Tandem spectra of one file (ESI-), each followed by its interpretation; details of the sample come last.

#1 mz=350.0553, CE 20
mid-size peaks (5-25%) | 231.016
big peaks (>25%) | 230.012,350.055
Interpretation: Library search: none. Candidate ion formulas, none certain: C12H16NO9S- (score 0.70, explains 100%). Top candidate: [M-H]- of C12H17NO9S.

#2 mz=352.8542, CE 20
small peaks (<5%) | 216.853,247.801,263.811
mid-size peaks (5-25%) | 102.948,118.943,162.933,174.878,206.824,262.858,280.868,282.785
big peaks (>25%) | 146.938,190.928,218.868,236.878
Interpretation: Likely inorganic or metal-containing ion.

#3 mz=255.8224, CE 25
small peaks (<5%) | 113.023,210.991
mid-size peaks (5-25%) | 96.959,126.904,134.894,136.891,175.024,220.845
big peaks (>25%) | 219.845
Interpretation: Likely inorganic or metal-containing ion.

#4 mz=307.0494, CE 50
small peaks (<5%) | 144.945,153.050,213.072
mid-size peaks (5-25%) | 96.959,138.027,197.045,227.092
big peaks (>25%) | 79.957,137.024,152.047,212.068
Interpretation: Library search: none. Candidate ion formulas, none certain: C11H15O8S- (score 0.39, explains 80%).

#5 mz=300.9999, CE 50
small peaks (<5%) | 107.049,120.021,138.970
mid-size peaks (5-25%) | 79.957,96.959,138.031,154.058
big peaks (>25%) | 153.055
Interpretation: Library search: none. Candidate ion formulas, none certain: C15H9O3S2- (score 0.56, explains 73%). Top candidate: [M-H]- of C15H10O3S2.

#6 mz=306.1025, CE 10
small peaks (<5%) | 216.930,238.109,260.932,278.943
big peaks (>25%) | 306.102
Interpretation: Ion formula C12H20NO6S-; adduct and structure open. A better scan would help confirm this.

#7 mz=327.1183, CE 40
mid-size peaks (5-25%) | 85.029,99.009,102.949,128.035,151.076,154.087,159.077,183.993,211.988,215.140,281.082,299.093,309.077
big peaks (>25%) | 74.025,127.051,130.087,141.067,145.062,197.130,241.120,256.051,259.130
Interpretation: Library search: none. Candidate ion formulas, none certain: C14H19N2O7- (score 0.09, explains 80%). Fragments with one fitting formula: 159.077 C6H11N2O3-, 128.035 C5H6NO3-, 99.009 C4H3O3-, 85.029 C4H5O2-, 74.025 C2H4NO2-. Often a marker: 74.025 (glycinate); isomers are possible.

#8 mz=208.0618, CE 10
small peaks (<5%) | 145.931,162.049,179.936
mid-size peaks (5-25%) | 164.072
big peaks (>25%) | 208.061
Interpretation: Likely formula C10H11NO4 ([M-H]-, ion C10H10NO4-).
Peak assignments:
- m/z 208.061 C10H10NO4- precursor
- m/z 164.072 C9H10NO2-

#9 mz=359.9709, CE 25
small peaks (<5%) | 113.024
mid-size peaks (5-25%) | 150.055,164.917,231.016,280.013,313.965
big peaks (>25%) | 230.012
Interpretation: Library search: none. Formula: undetermined. Precursor loses CH2O2 to 313.965, SO3 to 280.013.

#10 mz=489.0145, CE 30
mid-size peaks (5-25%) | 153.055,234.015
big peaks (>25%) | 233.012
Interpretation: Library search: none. Candidate ion formulas, none certain: C21H13O12S- (score 0.10, explains 100%).

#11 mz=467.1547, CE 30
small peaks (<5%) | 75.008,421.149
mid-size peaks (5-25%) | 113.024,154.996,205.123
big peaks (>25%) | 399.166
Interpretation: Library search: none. Candidate ion formulas, none certain: C26H27O6S- (score 0.24, explains 92%). Fragments with one fitting formula: 113.024 C5H5O3-.

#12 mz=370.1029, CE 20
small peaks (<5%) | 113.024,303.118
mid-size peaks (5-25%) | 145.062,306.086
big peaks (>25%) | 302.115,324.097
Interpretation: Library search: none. Candidate ion formulas, none certain: C18H16N3O6- (score 0.16, explains 91%). Precursor loses CH2O2 to 324.097.

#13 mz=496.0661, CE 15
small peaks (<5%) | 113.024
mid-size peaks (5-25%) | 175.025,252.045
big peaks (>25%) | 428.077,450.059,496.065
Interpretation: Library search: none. Candidate ion formulas, none certain: C20H19NO12P- (score 0.19, explains 96%); C21H19ClNO11- (score 0.11, explains 100%). Precursor loses CH2O2 to 450.059.

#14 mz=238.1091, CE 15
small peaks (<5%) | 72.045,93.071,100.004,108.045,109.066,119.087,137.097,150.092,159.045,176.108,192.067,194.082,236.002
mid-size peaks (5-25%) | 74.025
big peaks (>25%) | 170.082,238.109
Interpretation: Likely formula C12H17NO4 ([M-H]-, ion C12H16NO4-).
Ranked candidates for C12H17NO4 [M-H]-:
- 7-(furan-2-carbonylamino)heptanoic acid, O=C(O)CCCCCCNC(=O)c1ccco1 30%
- other 70%
Peak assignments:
- m/z 238.109 C12H16NO4- precursor
- m/z 194.082 C10H12NO3-
- m/z 176.108 C11H14NO-
- m/z 170.082 C8H12NO3-
- m/z 150.092 C9H12NO-
- m/z 137.097 C9H13O-
- m/z 119.087 C9H11-
- m/z 109.066 C7H9O-
- m/z 100.004 C3H2NO3-
- m/z 74.025 C2H4NO2-
- m/z 72.045 C3H6NO-

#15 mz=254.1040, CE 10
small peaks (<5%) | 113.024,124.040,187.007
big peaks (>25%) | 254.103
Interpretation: Best ion formula, uncertain: C12H16NO5-.
Peak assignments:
- m/z 254.103 C12H16NO5- precursor
- m/z 124.040 C6H6NO2-
- m/z 113.024 C5H5O3-

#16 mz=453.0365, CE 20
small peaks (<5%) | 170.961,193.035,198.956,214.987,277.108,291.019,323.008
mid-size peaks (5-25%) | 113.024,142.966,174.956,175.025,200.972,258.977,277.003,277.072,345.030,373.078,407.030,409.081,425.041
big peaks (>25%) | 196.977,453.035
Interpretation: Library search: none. Candidate ion formulas, none certain: C15H19O12P2- (score 0.36, explains 91%); C16H13N4O10S- (score 0.08, explains 91%). Precursor loses CO to 425.041, CH2O2 to 407.030, SO3 to 373.078, C6H8O6 to 277.003. Fragments with one fitting formula: 113.024 C5H5O3-. Often a marker: 113.024 (hexuronic acid or hexose fragment); isomers are possible.

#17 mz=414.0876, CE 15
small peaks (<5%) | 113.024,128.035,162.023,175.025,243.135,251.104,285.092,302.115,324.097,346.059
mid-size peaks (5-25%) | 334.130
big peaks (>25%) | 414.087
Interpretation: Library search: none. Formula: undetermined. Precursor loses SO3 to 334.130. Fragments with one fitting formula: 128.035 C5H6NO3-, 113.024 C5H5O3-.

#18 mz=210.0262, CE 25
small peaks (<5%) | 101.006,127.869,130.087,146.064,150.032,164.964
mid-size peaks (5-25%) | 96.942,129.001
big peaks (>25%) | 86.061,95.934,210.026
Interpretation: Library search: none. Candidate ion formulas, none certain: C6H12NO3S2- (score 0.76, explains 75%). Top candidate: [M-H]- of C6H13NO3S2. Assuming C6H12NO3S2-: peaks explained: 146.064 C6H12NOS-, 130.087 C6H12NO2-, 129.001 C5H5O2S-, 96.942 HO2S2-, 86.061 C4H8NO-.

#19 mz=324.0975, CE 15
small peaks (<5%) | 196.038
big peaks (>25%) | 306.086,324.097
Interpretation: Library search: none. Candidate ion formulas, none certain: C10H19N3O7P- (score 0.67, explains 93%); C11H19ClN3O6- (score 0.10, explains 93%). Top candidate: [M-H]- of C10H20N3O7P. Precursor loses H2O to 306.086.

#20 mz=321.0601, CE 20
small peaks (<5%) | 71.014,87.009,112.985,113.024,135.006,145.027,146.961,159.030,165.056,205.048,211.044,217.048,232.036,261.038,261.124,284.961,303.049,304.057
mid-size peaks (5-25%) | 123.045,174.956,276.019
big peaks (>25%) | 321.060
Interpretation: Likely inorganic or metal-containing ion. A better scan would help confirm this.

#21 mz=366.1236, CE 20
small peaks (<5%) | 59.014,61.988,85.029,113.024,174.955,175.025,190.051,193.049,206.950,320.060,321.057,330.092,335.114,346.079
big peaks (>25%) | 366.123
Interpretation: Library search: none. Formula: undetermined. Fragments with one fitting formula: 113.024 C5H5O3-, 85.029 C4H5O2-, 59.014 C2H3O2-. Often a marker: 113.024 (hexuronic acid or hexose fragment); isomers are possible.

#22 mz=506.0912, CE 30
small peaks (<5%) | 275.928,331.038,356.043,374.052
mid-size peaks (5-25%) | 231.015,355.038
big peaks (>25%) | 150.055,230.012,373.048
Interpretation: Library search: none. Candidate ion formulas, none certain: C26H20NO8S- (score 0.16, explains 95%).

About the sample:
Study organism: Homo sapiens
Data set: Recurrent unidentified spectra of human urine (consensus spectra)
